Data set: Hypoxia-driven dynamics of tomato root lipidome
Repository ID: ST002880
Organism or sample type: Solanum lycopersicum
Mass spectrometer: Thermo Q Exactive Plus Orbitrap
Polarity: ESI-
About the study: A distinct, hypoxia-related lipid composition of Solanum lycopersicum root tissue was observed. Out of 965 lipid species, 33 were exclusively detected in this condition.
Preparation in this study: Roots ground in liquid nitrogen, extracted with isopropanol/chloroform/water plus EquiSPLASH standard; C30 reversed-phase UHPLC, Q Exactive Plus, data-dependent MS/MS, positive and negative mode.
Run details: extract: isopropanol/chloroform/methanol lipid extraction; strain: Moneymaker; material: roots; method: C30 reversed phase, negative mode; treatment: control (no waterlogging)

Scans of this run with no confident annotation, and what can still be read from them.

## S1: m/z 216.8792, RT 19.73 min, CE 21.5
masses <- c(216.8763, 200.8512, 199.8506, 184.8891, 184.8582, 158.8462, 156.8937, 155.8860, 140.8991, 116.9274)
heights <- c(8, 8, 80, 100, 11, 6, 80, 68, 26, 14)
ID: Likely inorganic or metal-containing ion. Estimated probability 0.80. The spectrum may be mixed.

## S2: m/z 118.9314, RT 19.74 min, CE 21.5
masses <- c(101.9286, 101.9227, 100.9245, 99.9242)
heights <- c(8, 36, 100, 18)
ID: Likely inorganic or metal-containing ion. Estimated probability 0.80. The spectrum may be mixed.

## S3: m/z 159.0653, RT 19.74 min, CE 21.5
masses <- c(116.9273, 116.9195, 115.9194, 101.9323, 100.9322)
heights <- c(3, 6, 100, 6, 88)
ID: Likely inorganic or metal-containing ion. Estimated probability 0.80. The spectrum may be mixed.

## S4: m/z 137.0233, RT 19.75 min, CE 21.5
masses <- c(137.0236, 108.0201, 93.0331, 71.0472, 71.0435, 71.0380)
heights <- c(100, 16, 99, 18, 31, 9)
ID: Mass differences fit CO2 to 93.0331. No confident formula. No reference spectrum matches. The spectrum may be mixed.

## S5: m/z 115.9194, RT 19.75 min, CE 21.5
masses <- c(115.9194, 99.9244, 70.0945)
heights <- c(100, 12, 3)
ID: Likely inorganic or metal-containing ion. A better scan would help confirm this. Estimated probability 0.78.

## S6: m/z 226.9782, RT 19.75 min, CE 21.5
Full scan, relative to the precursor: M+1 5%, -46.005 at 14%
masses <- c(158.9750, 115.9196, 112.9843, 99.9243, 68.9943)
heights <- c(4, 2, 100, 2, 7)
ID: Likely inorganic or metal-containing ion. A better scan would help confirm this. Estimated probability 0.78.

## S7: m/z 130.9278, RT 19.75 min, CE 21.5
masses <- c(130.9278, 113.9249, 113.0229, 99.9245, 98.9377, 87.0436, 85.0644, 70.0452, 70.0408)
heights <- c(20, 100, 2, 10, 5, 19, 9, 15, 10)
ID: Likely inorganic or metal-containing ion. Estimated probability 0.80.

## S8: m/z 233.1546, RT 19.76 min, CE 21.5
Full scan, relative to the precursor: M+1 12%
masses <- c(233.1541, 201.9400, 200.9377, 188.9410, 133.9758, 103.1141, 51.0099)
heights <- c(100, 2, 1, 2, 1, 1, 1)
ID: Likely inorganic or metal-containing ion. A better scan would help confirm this. Estimated probability 0.78.

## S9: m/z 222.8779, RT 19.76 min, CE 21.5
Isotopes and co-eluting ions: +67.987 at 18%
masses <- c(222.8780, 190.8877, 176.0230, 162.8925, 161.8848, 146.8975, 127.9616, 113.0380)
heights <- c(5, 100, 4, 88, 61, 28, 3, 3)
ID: Likely inorganic or metal-containing ion. Estimated probability 0.80.

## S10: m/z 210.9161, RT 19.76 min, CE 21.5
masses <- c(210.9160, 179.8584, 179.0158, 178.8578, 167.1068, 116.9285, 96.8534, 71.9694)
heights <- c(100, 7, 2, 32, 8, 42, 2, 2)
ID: Likely inorganic or metal-containing ion. Estimated probability 0.80.

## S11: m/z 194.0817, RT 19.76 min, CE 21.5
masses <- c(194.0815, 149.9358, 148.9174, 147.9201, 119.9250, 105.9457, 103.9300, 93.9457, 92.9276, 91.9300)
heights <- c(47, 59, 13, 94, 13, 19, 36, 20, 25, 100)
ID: Likely inorganic or metal-containing ion. Estimated probability 0.80. The spectrum may be mixed.

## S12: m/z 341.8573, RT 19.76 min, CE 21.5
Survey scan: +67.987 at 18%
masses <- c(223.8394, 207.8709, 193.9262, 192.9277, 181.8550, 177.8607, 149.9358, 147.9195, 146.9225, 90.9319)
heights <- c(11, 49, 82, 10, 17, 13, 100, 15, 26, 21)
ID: Likely inorganic or metal-containing ion. Estimated probability 0.80.

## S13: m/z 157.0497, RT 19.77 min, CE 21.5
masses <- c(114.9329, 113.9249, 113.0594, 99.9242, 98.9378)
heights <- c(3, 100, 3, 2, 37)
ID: Likely inorganic or metal-containing ion. Estimated probability 0.80. The spectrum may be mixed.

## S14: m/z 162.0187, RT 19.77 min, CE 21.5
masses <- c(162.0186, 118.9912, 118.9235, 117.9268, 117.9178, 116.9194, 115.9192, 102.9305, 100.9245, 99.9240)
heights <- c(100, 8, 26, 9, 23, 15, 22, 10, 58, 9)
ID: Likely inorganic or metal-containing ion. Estimated probability 0.80. The spectrum may be mixed.

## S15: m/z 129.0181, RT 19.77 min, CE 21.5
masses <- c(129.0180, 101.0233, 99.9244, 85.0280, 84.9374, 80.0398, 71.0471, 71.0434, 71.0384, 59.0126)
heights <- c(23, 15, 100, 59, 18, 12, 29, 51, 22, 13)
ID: Likely inorganic or metal-containing ion. A better scan would help confirm this. Estimated probability 0.78. The spectrum may be mixed.
